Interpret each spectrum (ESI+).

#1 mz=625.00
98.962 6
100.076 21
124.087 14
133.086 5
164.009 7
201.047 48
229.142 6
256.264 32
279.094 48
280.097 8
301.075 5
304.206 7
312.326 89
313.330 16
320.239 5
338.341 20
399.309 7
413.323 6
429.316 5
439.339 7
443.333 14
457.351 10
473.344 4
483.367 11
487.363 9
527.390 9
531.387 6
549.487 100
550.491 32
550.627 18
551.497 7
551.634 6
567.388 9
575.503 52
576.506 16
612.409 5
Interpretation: Likely siloxane background ion. A better scan would help confirm this. Retention 12.6 min.

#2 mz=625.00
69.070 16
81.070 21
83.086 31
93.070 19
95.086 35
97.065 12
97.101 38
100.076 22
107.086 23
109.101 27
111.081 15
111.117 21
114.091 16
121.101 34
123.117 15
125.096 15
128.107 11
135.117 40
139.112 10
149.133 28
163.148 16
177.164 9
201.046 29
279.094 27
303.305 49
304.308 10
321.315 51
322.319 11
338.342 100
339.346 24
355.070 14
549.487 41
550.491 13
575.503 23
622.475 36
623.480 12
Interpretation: Likely siloxane background ion. A better scan would help confirm this. Retention 12.7 min.

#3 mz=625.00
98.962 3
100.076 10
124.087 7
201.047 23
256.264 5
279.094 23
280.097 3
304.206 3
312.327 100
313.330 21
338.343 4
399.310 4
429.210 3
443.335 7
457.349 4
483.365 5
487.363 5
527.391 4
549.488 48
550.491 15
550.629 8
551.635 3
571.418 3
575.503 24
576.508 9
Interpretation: Likely siloxane background ion. A better scan would help confirm this. Retention 12.6 min.

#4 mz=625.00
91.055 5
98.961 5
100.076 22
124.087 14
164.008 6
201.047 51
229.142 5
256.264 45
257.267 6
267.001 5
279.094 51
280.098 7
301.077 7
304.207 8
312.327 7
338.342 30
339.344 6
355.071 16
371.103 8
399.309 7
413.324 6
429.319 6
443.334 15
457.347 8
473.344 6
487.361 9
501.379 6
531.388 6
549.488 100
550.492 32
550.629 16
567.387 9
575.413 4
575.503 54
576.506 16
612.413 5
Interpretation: Likely siloxane background ion. A better scan would help confirm this. Retention 12.6 min.

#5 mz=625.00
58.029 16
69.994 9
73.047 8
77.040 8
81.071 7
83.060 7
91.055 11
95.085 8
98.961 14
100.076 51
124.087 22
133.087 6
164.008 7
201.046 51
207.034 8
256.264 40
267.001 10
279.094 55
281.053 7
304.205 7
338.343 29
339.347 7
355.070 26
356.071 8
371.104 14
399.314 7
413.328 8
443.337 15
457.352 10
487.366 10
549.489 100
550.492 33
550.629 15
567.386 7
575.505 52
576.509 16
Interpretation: Likely siloxane background ion. A better scan would help confirm this. Retention 12.6 min.

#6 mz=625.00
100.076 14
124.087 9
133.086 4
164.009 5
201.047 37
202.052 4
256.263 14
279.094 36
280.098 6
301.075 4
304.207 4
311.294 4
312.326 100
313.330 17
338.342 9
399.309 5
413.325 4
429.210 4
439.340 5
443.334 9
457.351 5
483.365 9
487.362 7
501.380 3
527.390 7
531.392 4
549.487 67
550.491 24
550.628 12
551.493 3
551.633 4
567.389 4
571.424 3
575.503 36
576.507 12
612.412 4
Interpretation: Likely siloxane background ion. A better scan would help confirm this. Retention 12.6 min.

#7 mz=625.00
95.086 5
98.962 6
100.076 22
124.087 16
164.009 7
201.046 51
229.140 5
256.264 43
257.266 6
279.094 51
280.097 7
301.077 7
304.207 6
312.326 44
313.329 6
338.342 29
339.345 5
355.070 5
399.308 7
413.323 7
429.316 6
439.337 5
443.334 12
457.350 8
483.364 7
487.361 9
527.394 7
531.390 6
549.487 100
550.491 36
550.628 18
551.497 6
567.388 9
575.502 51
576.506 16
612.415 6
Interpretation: Likely siloxane background ion. A better scan would help confirm this. Retention 12.6 min.

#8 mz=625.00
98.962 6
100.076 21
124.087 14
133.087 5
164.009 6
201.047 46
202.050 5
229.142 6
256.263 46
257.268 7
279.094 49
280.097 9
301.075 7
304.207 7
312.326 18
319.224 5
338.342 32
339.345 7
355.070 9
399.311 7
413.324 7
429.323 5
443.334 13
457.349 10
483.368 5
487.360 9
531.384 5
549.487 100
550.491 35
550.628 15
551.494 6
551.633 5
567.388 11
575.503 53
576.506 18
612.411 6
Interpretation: Likely siloxane background ion. A better scan would help confirm this. Retention 12.6 min.

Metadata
Source given for the study: cover crops
Sample metadata: method: UPLC T3 column, positive mode, Q-TOF DIA; setting: hydroponic; material: root exudate
Data set: CoverCrop RootExudates LCMS/MS DIA
